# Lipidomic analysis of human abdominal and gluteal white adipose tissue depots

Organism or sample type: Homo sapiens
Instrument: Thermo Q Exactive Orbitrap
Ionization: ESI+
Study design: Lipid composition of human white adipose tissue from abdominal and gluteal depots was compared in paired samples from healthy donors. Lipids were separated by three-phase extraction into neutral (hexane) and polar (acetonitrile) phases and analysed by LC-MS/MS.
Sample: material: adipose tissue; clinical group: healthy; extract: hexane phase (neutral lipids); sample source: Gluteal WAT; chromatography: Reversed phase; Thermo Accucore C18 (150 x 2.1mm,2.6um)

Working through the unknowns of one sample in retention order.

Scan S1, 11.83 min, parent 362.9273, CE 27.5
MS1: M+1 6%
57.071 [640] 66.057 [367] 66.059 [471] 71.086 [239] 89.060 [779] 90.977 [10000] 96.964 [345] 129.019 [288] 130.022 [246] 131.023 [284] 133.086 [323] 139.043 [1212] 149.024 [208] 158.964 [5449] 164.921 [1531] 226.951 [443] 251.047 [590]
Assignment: Likely salt cluster ion: C5H5O10Na6+.

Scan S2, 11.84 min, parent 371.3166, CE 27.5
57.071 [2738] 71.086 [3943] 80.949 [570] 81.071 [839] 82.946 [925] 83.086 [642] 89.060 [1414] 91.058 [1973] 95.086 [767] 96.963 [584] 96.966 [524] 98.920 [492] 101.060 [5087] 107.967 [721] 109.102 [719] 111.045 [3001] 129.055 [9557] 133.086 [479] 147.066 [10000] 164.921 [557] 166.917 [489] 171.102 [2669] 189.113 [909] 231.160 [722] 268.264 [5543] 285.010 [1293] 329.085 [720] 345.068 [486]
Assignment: [M+H]+ of C22H42O4; best candidate, uncertain: Di(2-ethylhexyl) adipate, CCCCC(CC)COC(=O)CCCCC(=O)OCC(CC)CCCC. Class: Fatty Acyls. The spectrum may be mixed.
Chance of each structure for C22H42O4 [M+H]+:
- Di(2-ethylhexyl) adipate, CCCCC(CC)COC(=O)CCCCC(=O)OCC(CC)CCCC (0.67)
- Dioctyl adipate, CCCCCCCCOC(=O)CCCCC(=O)OCCCCCCCC (0.08)
- other (0.25)
Annotated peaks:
- m/z 231.160 C12H23O4+ loss of C10H20
- m/z 189.113 C9H17O4+ loss of C13H26
- m/z 171.102 C9H15O3+
- m/z 147.066 C6H11O4+
- m/z 129.055 C6H9O3+
- m/z 111.045 C6H7O2+
- m/z 109.102 C8H13+
- m/z 101.060 C5H9O2+
- m/z 95.086 C7H11+
- m/z 83.086 C6H11+
- m/z 81.071 C6H9+
- m/z 71.086 C5H11+
- m/z 57.071 C4H9+

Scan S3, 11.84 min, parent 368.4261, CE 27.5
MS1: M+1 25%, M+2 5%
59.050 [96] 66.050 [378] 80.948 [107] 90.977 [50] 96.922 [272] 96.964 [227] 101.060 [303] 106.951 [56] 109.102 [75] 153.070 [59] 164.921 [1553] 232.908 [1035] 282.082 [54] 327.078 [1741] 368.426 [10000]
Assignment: Ion formula probably C25H54N+.

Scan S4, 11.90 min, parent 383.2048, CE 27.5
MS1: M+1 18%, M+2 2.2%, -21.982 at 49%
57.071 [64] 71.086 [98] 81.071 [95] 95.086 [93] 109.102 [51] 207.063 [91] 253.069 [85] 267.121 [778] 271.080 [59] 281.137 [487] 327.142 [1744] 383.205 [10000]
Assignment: Likely Tributyl citrate, CCCCOC(=O)CC(O)(CC(=O)OCCCC)C(=O)OCCCC (C18H32O7, [M+Na]+). Class: Carboxylic acids and derivatives.
Chance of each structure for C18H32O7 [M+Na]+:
- Tributyl citrate, CCCCOC(=O)CC(O)(CC(=O)OCCCC)C(=O)OCCCC (0.89)
- tris(2-methylpropyl) 2-hydroxypropane-1,2,3-tricarboxylate, CC(C)COC(=O)CC(O)(CC(=O)OCC(C)C)C(=O)OCC(C)C (0.06)
- other (0.05)
Annotated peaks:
- m/z 383.205 C18H32NaO7+ (precursor)
- m/z 327.142 C14H24NaO7+ loss of C4H8
- m/z 281.137 C13H22NaO5+ loss of C5H10O2
- m/z 267.121 C12H20NaO5+ loss of C6H12O2
- m/z 253.069 C10H14NaO6+ loss of C8H18O
- m/z 207.063 C9H12NaO4+ loss of C9H20O3
- m/z 95.086 C7H11+
- m/z 81.071 C6H9+
- m/z 71.086 C5H11+

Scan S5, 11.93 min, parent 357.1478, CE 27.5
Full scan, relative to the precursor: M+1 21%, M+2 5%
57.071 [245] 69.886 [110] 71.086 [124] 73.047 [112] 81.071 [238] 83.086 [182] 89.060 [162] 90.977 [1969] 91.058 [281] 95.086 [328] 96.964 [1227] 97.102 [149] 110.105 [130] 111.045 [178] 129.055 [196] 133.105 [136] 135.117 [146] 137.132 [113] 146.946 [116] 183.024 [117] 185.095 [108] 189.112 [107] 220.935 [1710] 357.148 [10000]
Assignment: Small ions: 129.055 C6H9O3+, 111.045 C6H7O2+, 97.102 C7H13+, 95.086 C7H11+, 89.060 C4H9O2+, 83.086 C6H11+, 81.071 C6H9+, 71.086 C5H11+, 57.071 C4H9+.

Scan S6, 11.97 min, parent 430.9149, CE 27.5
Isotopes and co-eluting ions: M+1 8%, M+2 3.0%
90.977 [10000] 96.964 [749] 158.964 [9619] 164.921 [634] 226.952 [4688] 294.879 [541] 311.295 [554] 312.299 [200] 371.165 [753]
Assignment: Likely salt cluster ion: C6H6O12Na7+.

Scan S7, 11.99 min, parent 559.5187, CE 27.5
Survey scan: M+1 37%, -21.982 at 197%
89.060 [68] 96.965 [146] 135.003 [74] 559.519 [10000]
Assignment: Ion formula C34H68N2NaO2+; adduct and structure open. This ion alone may not settle the call.

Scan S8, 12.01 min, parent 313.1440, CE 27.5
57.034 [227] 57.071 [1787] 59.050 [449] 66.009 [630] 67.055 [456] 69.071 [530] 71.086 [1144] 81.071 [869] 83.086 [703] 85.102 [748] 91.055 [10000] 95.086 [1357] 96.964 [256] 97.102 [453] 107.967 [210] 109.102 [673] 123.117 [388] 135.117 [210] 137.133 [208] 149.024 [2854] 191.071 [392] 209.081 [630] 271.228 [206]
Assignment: Likely Benzyl butyl phthalate, CCCCOC(=O)c1ccccc1C(=O)OCc1ccccc1 or a close isomer (C19H20O4, [M+H]+). The spectrum may be mixed.
Chance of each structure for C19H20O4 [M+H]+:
- Benzyl butyl phthalate, CCCCOC(=O)c1ccccc1C(=O)OCc1ccccc1 (0.86)
- other (0.14)
Annotated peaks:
- m/z 209.081 C11H13O4+ loss of C8H8
- m/z 149.024 C8H5O3+ loss of C11H16O
- m/z 109.102 C8H13+
- m/z 97.102 C7H13+
- m/z 95.086 C7H11+
- m/z 91.055 C7H7+
- m/z 85.102 C6H13+
- m/z 83.086 C6H11+
- m/z 81.071 C6H9+
- m/z 71.086 C5H11+
- m/z 69.071 C5H9+
- m/z 67.055 C5H7+
- m/z 59.050 C3H7O+
- m/z 57.071 C4H9+

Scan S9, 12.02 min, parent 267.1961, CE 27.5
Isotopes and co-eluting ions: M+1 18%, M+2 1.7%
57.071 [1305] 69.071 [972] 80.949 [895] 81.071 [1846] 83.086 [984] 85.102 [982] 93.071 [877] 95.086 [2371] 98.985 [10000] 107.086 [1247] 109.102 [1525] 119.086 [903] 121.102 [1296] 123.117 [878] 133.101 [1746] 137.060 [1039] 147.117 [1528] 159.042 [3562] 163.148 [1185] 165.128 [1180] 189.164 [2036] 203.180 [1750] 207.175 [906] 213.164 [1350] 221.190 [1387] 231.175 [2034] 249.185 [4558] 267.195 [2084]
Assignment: Ion formula C16H27O3+; adduct and structure open.
Annotated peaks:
- m/z 267.195 C16H27O3+ (precursor)
- m/z 249.185 C16H25O2+ loss of H2O
- m/z 231.175 C16H23O+ loss of 2 H2O
- m/z 221.190 C15H25O+ loss of CH2O2
- m/z 213.164 C16H21+ loss of 3 H2O
- m/z 207.175 C14H23O+ loss of C2H4O2
- m/z 203.180 C15H23+ loss of CH2O2 + H2O
- m/z 189.164 C14H21+ loss of C2H6O3
- m/z 165.128 C11H17O+ loss of C5H10O2
- m/z 163.148 C12H19+ loss of C4H8O3
- m/z 147.117 C11H15+ loss of C5H12O3
- m/z 137.060 C8H9O2+ loss of C8H18O
- m/z 133.101 C10H13+ loss of C6H14O3
- m/z 119.086 C9H11+ loss of C7H16O3
- m/z 109.102 C8H13+ loss of C8H14O3
- m/z 107.086 C8H11+ loss of C8H16O3
- m/z 95.086 C7H11+ loss of C9H16O3
- m/z 93.071 C7H9+ loss of C9H18O3
- m/z 85.102 C6H13+ loss of C10H14O3
- m/z 83.086 C6H11+ loss of C10H16O3
- m/z 81.071 C6H9+ loss of C10H18O3
- m/z 69.071 C5H9+ loss of C11H18O3
- m/z 57.071 C4H9+

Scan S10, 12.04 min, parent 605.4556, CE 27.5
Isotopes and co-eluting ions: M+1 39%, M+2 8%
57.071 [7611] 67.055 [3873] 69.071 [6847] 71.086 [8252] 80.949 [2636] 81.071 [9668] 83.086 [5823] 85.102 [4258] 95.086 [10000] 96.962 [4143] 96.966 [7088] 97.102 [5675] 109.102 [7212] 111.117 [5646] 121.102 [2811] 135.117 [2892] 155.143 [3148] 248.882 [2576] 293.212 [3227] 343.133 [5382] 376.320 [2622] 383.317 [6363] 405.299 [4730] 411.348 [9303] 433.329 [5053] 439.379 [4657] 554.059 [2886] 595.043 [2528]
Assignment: Ion formula probably C35H66KO5+.
Annotated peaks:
- m/z 439.379 C27H51O4+ loss of C8H15KO
- m/z 411.348 C25H47O4+ loss of C10H19KO
- m/z 383.317 C23H43O4+
- m/z 293.212 C18H29O3+
- m/z 155.143 C10H19O+
- m/z 111.117 C8H15+
- m/z 109.102 C8H13+
- m/z 97.102 C7H13+
- m/z 95.086 C7H11+
- m/z 85.102 C6H13+
- m/z 83.086 C6H11+
- m/z 81.071 C6H9+
- m/z 71.086 C5H11+
- m/z 69.071 C5H9+
- m/z 67.055 C5H7+
- m/z 57.071 C4H9+

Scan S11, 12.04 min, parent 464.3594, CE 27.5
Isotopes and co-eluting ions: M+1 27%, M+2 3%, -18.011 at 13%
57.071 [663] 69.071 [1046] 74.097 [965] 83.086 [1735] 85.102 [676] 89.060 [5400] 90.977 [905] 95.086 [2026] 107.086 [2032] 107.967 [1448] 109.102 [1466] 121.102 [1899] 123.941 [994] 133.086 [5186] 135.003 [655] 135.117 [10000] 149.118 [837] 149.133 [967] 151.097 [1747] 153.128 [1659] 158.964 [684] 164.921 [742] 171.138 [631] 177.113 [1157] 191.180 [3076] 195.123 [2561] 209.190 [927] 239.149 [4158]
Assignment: Ion formula probably C24H50NO7+. This spectrum alone may not be enough to confirm it.
Chance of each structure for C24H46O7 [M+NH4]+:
- Tetraethylene glycol di(2-ethylhexanoate), CCCCC(CC)C(=O)OCCOCCOCCOCCOC(=O)C(CC)CCCC (0.48)
- 2-[2-[2-(2-octanoyloxyethoxy)ethoxy]ethoxy]ethyl octanoate, CCCCCCCC(=O)OCCOCCOCCOCCOC(=O)CCCCCCC (0.03)
- other (0.49)
Annotated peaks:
- m/z 239.149 C10H23O6+
- m/z 209.190 C14H25O+
- m/z 195.123 C8H19O5+
- m/z 191.180 C14H23+
- m/z 171.138 C10H19O2+
- m/z 153.128 C10H17O+
- m/z 151.097 C6H15O4+
- m/z 109.102 C8H13+
- m/z 107.086 C8H11+
- m/z 95.086 C7H11+
- m/z 85.102 C6H13+
- m/z 83.086 C6H11+
- m/z 69.071 C5H9+
- m/z 57.071 C4H9+

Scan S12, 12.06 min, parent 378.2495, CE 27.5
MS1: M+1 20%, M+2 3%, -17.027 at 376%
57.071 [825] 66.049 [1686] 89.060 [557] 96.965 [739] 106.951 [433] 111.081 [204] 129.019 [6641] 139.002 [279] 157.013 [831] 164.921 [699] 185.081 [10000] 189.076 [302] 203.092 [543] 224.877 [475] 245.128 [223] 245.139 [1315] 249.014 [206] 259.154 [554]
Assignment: Likely Tributyl citrate, CCCCOC(=O)CC(O)(CC(=O)OCCCC)C(=O)OCCCC (C18H32O7, [M+NH4]+). Class: Carboxylic acids and derivatives.
Chance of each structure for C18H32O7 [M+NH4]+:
- Tributyl citrate, CCCCOC(=O)CC(O)(CC(=O)OCCCC)C(=O)OCCCC (0.72)
- tris(2-methylpropyl) 2-hydroxypropane-1,2,3-tricarboxylate, CC(C)COC(=O)CC(O)(CC(=O)OCC(C)C)C(=O)OCC(C)C (0.05)
- dibutyl 2-(1-butylperoxyethenyl)-2-hydroxybutanedioate, C=C(OOCCCC)C(O)(CC(=O)OCCCC)C(=O)OCCCC (0.03)
- other (0.20)
Annotated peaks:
- m/z 259.154 C13H23O5+ loss of C5H13NO2
- m/z 245.139 C12H21O5+ (*C(O)(CC(=O)OCCCC)C(=O)OCCCC)
- m/z 203.092 C9H15O5+ loss of C9H21NO2
- m/z 185.081 C9H13O4+ loss of C9H23NO3
- m/z 157.013 C6H5O5+
- m/z 129.019 C5H5O4+
- m/z 89.060 C4H9O2+
- m/z 57.071 C4H9+ (*CCCC)

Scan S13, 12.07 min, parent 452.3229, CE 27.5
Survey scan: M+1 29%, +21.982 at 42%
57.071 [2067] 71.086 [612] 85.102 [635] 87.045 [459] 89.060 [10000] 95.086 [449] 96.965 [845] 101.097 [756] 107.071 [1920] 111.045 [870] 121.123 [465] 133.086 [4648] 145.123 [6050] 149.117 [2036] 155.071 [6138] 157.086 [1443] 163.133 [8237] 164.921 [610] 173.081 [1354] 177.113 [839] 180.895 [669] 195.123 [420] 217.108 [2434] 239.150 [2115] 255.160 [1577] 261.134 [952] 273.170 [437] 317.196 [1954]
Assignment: Likely Bis[2-(2-butoxyethoxy)ethyl] hexandioate, CCCCOCCOCCOC(=O)CCCCC(=O)OCCOCCOCCCC (C22H42O8, [M+NH4]+).
Chance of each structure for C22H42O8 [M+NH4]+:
- Bis[2-(2-butoxyethoxy)ethyl] hexandioate, CCCCOCCOCCOC(=O)CCCCC(=O)OCCOCCOCCCC (0.72)
- other (0.28)
Annotated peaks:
- m/z 239.150 C10H23O6+
- m/z 217.108 C10H17O5+
- m/z 195.123 C8H19O5+
- m/z 177.113 C8H17O4+
- m/z 173.081 C8H13O4+
- m/z 163.133 C8H19O3+ (*OCCOCCOCCCC)
- m/z 157.086 C8H13O3+
- m/z 155.071 C8H11O3+
- m/z 145.123 C8H17O2+ (*CCOCCOCCCC)
- m/z 133.086 C6H13O3+
- m/z 111.045 C6H7O2+
- m/z 107.071 C4H11O3+
- m/z 101.097 C6H13O+ (*CCOCCCC)
- m/z 95.086 C7H11+
- m/z 89.060 C4H9O2+
- m/z 87.045 C4H7O2+
- m/z 85.102 C6H13+
- m/z 71.086 C5H11+
- m/z 57.071 C4H9+ (*CCCC)

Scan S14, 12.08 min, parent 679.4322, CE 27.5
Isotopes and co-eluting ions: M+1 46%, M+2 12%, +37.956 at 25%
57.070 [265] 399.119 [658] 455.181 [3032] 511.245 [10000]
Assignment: Formula candidates: C52H55+ 0.08.

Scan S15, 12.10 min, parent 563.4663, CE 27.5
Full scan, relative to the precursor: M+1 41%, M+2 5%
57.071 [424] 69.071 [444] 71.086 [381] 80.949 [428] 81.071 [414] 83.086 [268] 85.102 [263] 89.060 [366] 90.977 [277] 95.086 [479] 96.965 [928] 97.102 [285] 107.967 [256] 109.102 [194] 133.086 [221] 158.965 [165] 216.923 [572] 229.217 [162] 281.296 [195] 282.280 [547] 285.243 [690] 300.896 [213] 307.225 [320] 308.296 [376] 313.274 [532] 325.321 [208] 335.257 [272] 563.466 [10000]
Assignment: Ion formula probably C33H64NaO5+.

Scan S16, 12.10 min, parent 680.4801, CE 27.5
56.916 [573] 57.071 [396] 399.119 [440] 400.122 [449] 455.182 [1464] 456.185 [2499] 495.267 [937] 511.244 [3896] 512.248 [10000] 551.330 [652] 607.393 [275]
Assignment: Ion formula probably C42H67NO4P+. Much of the strong signal is not assigned to this ion. The spectrum may be mixed.

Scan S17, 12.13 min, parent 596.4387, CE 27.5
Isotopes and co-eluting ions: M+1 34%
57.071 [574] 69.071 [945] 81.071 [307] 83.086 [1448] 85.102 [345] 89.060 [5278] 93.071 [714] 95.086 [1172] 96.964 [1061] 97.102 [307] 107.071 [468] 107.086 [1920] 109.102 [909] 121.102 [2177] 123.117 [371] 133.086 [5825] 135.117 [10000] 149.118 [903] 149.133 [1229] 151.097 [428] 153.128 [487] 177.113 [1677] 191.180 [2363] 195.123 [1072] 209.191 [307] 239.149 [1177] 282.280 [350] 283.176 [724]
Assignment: Ion formula probably C30H62NO10+.
Annotated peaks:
- m/z 283.176 C12H27O7+
- m/z 239.149 C10H23O6+
- m/z 195.123 C8H19O5+
- m/z 191.180 C14H23+
- m/z 177.113 C8H17O4+
- m/z 153.128 C10H17O+
- m/z 151.097 C6H15O4+
- m/z 133.086 C6H13O3+
- m/z 109.102 C8H13+
- m/z 107.086 C8H11+
- m/z 107.071 C4H11O3+
- m/z 95.086 C7H11+
- m/z 93.071 C7H9+
- m/z 89.060 C4H9O2+
- m/z 83.086 C6H11+
- m/z 69.071 C5H9+
- m/z 57.071 C4H9+

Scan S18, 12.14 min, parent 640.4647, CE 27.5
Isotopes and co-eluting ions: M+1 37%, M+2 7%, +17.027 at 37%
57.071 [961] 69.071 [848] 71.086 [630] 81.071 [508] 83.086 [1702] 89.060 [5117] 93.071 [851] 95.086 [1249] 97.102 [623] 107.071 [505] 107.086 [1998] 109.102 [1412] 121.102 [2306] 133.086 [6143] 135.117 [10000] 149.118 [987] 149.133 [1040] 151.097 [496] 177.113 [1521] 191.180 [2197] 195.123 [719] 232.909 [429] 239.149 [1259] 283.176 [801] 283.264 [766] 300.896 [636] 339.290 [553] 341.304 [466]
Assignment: Ion formula probably C32H66NO11+. This spectrum alone may not be enough to confirm it.
Annotated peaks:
- m/z 339.290 C21H39O3+
- m/z 283.264 C18H35O2+
- m/z 283.176 C12H27O7+
- m/z 239.149 C10H23O6+
- m/z 195.123 C8H19O5+
- m/z 191.180 C14H23+
- m/z 177.113 C8H17O4+
- m/z 151.097 C6H15O4+
- m/z 133.086 C6H13O3+
- m/z 109.102 C8H13+
- m/z 107.086 C8H11+
- m/z 107.071 C4H11O3+
- m/z 97.102 C7H13+
- m/z 95.086 C7H11+
- m/z 93.071 C7H9+
- m/z 89.060 C4H9O2+
- m/z 83.086 C6H11+
- m/z 81.071 C6H9+
- m/z 71.086 C5H11+
- m/z 69.071 C5H9+
- m/z 57.071 C4H9+

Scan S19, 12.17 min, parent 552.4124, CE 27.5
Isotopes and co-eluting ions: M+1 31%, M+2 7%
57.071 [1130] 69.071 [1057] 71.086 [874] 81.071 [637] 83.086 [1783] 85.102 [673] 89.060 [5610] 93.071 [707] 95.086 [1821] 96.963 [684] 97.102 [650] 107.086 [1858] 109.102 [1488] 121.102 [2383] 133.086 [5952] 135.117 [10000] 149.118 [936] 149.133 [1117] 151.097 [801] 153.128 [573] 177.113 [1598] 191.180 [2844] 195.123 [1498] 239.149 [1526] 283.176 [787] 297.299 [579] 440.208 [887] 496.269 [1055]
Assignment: Ion formula probably C28H58NO9+.
Annotated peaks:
- m/z 283.176 C12H27O7+
- m/z 239.149 C10H23O6+
- m/z 195.123 C8H19O5+
- m/z 191.180 C14H23+
- m/z 177.113 C8H17O4+
- m/z 153.128 C10H17O+
- m/z 151.097 C6H15O4+
- m/z 133.086 C6H13O3+
- m/z 109.102 C8H13+
- m/z 107.086 C8H11+
- m/z 97.102 C7H13+
- m/z 95.086 C7H11+
- m/z 93.071 C7H9+
- m/z 89.060 C4H9O2+
- m/z 85.102 C6H13+
- m/z 83.086 C6H11+
- m/z 81.071 C6H9+
- m/z 71.086 C5H11+
- m/z 69.071 C5H9+
- m/z 57.071 C4H9+
